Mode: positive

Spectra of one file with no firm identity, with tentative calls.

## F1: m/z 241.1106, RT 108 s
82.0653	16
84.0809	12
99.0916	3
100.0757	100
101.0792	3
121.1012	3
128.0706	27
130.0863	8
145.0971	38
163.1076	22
Small ions: 163.1076 C6H15N2O3+, 100.0757 C5H10NO+, 84.0809 C5H10N+, 82.0653 C5H8N+.

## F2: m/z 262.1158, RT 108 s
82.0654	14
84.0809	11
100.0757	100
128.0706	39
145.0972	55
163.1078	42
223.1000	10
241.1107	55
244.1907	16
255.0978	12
Small ions: 163.1078 C6H15N2O3+, 145.0972 C6H13N2O2+, 128.0706 C6H10NO2+, 100.0757 C5H10NO+, 84.0809 C5H10N+, 82.0654 C5H8N+.

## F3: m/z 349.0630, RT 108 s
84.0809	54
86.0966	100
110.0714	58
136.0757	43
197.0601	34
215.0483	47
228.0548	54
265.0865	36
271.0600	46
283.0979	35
Small ions: 136.0757 C8H10NO+, 110.0714 C5H8N3+, 86.0966 C5H12N+, 84.0809 C5H10N+.

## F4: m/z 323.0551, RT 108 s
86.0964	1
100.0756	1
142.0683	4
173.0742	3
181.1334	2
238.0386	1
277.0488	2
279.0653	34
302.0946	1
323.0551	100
Candidate ion formulas, none certain: C10H15N2O8S+ 0.50. If right, neutral C10H14N2O8S, [M+H]+. Assuming C10H15N2O8S+: fragments: 279.0653 C9H15N2O6S+, 277.0488 C9H13N2O6S+, 173.0742 C7H13N2OS+, 142.0683 C7H12NS+, 100.0756 C5H10NO+, 86.0964 C5H12N+. Neutral losses: CO2 to 279.0653.

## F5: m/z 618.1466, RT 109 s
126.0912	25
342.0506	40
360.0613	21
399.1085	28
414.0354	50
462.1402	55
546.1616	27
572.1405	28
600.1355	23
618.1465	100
Candidate ion formulas, none certain: C20H34N3O15P2+ 0.35. Neutral losses: H2O to 600.1355, CH2O2 to 572.1405. Small ions: 126.0912 C7H12NO+.

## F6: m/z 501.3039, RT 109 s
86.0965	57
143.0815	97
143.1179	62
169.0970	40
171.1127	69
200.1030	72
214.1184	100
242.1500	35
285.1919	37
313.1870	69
Ion formula probably C22H41N6O7+. (p = 0.62).
Chance of each structure for C22H40N6O7 [M+H]+: CC(C)CC(NC(=O)CN)C(=O)NC(C)C(=O)NC(C)C(=O)NC(C(=O)NC(C)C(=O)O)C(C)C (14%); CCC(C)C(NC(=O)C(C)N)C(=O)NC(CCC(N)=O)C(=O)NC(C)C(=O)NC(C(=O)O)C(C)C (5%); something else (81%)
Peak assignments: 86.0965 C5H12N+; 143.0815 C6H11N2O2+; 143.1179 C7H15N2O+; 169.0970 C8H13N2O2+; 171.1127 C8H15N2O2+; 200.1030 C8H14N3O3+; 214.1184 C9H16N3O3+; 242.1500 C11H20N3O3+; 285.1919 C13H25N4O3+; 313.1870 C14H25N4O4+

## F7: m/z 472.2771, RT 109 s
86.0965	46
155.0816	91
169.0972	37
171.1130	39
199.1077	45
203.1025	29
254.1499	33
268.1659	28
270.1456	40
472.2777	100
Likely formula C21H37N5O7 ([M+H]+, ion C21H38N5O7+). (p = 0.78).
Peak assignments: 86.0965 C5H12N+; 155.0816 C7H11N2O2+; 169.0972 C8H13N2O2+; 171.1130 C8H15N2O2+; 199.1077 C9H15N2O3+; 203.1025 C8H15N2O4+; 254.1499 C12H20N3O3+; 268.1659 C13H22N3O3+; 270.1456 C12H20N3O4+; 472.2777 C21H38N5O7+ (precursor)

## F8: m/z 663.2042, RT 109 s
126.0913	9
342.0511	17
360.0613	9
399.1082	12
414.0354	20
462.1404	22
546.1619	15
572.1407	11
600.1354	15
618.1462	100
Neutral losses: C2H7N to 618.1462, C3H9NO2 to 572.1407. Small ions: 126.0913 C7H12NO+.
